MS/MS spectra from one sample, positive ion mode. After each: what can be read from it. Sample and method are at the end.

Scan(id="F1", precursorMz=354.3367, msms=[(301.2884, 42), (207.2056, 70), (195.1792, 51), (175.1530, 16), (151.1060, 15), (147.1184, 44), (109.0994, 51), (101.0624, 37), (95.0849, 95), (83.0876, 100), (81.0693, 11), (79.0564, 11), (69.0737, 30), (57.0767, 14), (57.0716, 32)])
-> Composition C22H44NO2+; not identified further. tR 2030 s.

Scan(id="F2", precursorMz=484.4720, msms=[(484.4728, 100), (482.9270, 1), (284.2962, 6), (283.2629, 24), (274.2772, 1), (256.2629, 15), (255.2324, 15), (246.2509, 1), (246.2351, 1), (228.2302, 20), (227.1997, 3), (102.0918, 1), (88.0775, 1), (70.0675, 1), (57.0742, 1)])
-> Ion formula probably C30H62NO3+. Confidence 0.75. tR 2030 s.
Annotated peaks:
  102.0918: C5H12NO+
  227.1997: C14H27O2+
  255.2324: C16H31O2+
  256.2629: C16H34NO+
  283.2629: C18H35O2+
  284.2962: C18H38NO+
  484.4728: precursor

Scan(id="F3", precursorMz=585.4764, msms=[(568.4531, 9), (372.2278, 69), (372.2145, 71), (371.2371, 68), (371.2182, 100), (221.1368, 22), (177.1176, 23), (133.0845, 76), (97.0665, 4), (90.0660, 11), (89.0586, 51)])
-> Ion formula probably C30H66NO9+. What was isolated is the M+1 isotope of that ion. tR 2033 s.

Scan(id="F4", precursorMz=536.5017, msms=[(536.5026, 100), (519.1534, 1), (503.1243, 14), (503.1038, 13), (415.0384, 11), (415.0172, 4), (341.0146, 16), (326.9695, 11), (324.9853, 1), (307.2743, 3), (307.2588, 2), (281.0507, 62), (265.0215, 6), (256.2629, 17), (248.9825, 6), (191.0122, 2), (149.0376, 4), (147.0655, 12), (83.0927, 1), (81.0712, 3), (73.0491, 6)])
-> Reads as siloxane background ion. Confidence 0.95. tR 2038 s.

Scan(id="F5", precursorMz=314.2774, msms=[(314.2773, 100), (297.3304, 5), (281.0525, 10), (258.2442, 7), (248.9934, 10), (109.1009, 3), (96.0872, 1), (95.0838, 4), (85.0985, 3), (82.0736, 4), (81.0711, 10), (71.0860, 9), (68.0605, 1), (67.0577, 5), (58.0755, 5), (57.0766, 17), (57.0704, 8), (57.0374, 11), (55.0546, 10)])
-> Ion formula probably C19H37O3+. What was isolated is the M+1 isotope of that ion. tR 2040 s.

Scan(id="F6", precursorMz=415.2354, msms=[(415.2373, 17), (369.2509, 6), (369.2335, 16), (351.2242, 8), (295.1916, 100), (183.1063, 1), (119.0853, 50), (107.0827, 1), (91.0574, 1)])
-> Small ions: 119.0853 C9H11+. Candidate ion formulas, none certain: C19H35N4O4S+, score 0.14. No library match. tR 2040 s.

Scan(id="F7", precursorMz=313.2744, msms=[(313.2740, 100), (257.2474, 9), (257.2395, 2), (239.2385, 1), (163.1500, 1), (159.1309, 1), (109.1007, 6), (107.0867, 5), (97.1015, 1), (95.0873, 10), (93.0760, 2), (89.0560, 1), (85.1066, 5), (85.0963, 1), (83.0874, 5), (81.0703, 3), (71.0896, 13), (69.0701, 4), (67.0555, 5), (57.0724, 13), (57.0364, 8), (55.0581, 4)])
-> Small ions: 107.0867 C8H11+, 97.1015 C7H13+, 81.0703 C6H9+, 69.0701 C5H9+, 67.0555 C5H7+. Formula: undetermined. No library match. tR 2041 s.

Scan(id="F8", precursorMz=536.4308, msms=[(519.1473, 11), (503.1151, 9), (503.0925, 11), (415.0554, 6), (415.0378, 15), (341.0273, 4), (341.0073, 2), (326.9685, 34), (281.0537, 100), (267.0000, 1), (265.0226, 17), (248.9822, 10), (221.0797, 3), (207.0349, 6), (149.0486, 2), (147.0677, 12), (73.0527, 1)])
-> Reads as siloxane background ion. Confidence 0.95. tR 2044 s.

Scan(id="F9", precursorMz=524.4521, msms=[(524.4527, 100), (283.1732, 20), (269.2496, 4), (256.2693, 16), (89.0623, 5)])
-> Ion formula probably C28H62NO7+. A better scan would help confirm this. tR 2045 s.

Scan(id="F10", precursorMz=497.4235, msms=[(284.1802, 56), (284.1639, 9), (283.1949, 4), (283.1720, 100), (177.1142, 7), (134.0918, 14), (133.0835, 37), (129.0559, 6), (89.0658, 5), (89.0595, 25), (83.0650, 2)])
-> Ion formula probably C26H58NO7+. What was isolated is the M+1 isotope of that ion. tR 2046 s.

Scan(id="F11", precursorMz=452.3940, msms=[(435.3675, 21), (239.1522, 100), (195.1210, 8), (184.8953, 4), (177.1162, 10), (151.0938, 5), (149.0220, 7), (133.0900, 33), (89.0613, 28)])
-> Composition C24H54NO6+; not identified further. tR 2047 s.

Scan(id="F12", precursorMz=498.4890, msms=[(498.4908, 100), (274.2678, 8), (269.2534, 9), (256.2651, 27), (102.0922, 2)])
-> Ion formula probably C31H64NO3+. A better scan would help confirm this. Confidence 0.78. tR 2047 s.
Annotated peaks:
  102.0922: C5H12NO+
  256.2651: C16H34NO+
  498.4908: precursor

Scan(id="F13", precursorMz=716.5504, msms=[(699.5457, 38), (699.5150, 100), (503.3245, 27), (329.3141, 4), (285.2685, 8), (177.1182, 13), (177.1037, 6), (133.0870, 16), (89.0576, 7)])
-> Ion formula probably C36H78NO12+. The call may need more than this one scan. tR 2047 s.

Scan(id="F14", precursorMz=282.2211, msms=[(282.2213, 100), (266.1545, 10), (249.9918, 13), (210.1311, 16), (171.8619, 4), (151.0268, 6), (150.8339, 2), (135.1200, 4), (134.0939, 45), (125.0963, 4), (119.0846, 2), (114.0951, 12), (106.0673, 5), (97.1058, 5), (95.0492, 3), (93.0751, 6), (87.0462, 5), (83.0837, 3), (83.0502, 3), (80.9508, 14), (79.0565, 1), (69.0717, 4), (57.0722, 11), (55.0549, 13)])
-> Ion formula probably C20H28N+. tR 2048 s.

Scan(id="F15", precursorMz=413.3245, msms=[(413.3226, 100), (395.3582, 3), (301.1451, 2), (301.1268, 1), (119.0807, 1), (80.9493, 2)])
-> Ion formula probably C22H46NaO5+. This ion alone may not settle the call. tR 2048 s.

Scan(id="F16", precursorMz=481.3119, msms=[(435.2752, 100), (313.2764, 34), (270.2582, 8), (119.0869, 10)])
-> Ion formula probably C25H46NaO7+. tR 2049 s.
Annotated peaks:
  119.0869: C9H11+
  313.2764: C19H37O3+
  435.2752: C23H40NaO6+

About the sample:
Source given for the study: vinegar
Acquired on: Agilent 5977B,  TripleTOF5600
This injection: material: commercial vinegar
Study: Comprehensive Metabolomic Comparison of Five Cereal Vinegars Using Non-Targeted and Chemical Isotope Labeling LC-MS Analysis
